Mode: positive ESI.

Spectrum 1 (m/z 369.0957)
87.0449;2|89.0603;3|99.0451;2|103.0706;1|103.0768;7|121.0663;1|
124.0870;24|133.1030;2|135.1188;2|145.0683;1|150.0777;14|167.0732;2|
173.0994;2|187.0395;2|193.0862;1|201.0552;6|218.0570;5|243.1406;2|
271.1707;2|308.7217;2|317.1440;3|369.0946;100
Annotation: Composition C18H18NaO7+; not identified further. Another ion of the same compound would help confirm this. Retention 3.0 min.

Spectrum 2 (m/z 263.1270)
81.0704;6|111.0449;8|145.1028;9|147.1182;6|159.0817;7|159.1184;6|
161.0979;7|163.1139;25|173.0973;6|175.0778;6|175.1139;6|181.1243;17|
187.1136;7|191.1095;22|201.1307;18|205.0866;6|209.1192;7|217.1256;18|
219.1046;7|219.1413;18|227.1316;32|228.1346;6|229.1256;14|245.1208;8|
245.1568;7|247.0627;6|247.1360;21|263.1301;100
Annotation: Best ion formula, uncertain: C15H19O4+. A better scan would help confirm this. Some main peaks are unassigned, so the spectrum may be mixed. Retention 3.0 min.

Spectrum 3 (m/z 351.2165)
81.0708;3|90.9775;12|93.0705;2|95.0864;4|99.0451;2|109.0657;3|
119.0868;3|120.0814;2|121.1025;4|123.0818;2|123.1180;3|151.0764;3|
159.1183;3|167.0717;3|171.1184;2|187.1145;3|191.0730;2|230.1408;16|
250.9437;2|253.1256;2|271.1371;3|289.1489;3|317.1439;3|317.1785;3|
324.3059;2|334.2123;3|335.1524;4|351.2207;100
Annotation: Fragments with one fitting formula: 123.1180 C9H15+, 120.0814 C8H10N+, 119.0868 C9H11+, 109.0657 C7H9O+, 99.0451 C5H7O2+, 95.0864 C7H11+, 93.0705 C7H9+, 81.0708 C6H9+. Retention 3.0 min.

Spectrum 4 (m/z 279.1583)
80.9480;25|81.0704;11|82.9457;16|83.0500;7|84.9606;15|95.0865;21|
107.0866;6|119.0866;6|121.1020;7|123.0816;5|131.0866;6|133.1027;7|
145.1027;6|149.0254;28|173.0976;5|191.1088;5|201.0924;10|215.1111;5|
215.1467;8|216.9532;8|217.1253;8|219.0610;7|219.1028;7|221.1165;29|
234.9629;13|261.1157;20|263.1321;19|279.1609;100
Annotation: Composition C16H23O4+; not identified further. A better scan would help confirm this. Retention 3.0 min.

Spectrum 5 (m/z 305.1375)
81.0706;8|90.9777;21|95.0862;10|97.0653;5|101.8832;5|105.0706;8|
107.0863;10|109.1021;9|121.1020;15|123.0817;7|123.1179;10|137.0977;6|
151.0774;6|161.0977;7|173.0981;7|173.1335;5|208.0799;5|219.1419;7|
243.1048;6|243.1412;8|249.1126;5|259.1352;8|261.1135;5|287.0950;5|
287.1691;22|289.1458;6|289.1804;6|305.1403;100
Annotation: Fragments with one fitting formula: 173.1335 C13H17+, 123.1179 C9H15+, 123.0817 C8H11O+, 121.1020 C9H13+, 109.1021 C8H13+, 107.0863 C8H11+, 105.0706 C8H9+, 95.0862 C7H11+, 81.0706 C6H9+. Retention 3.0 min.

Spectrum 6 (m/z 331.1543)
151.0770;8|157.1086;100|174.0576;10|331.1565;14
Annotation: Composition C19H23O5+; not identified further. A better scan would help confirm this. Some main peaks are unassigned, so the spectrum may be mixed. Retention 3.0 min.

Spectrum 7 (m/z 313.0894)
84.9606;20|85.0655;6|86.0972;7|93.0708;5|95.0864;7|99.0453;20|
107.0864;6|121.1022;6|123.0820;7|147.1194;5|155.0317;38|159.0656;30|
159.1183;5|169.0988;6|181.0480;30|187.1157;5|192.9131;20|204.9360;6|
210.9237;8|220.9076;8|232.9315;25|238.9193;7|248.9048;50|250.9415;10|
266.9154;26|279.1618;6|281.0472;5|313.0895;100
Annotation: Mass differences fit C5H8O4 to 181.0480. Fragments with one fitting formula: 107.0864 C8H11+, 99.0453 C5H7O2+, 95.0864 C7H11+, 93.0708 C7H9+, 86.0972 C5H12N+, 85.0655 C5H9O+. Retention 3.0 min.

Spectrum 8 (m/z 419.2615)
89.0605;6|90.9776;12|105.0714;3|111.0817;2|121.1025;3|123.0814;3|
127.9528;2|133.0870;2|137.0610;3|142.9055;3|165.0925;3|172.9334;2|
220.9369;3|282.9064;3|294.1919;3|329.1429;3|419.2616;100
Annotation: Best ion formula, uncertain: C25H39O3S+. A better scan would help confirm this. Retention 3.0 min.

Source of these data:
Sample origin: Zea mays with Bacillus subtilis
Mass spectrometer: Q-Exactive
Preparation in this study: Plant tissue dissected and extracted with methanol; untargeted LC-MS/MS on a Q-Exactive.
Extract: methanol
Treatment: Bacillus subtilis inoculation
Material: corn plant tissue
Data set: Corn-Bacillus Interaction V
Repository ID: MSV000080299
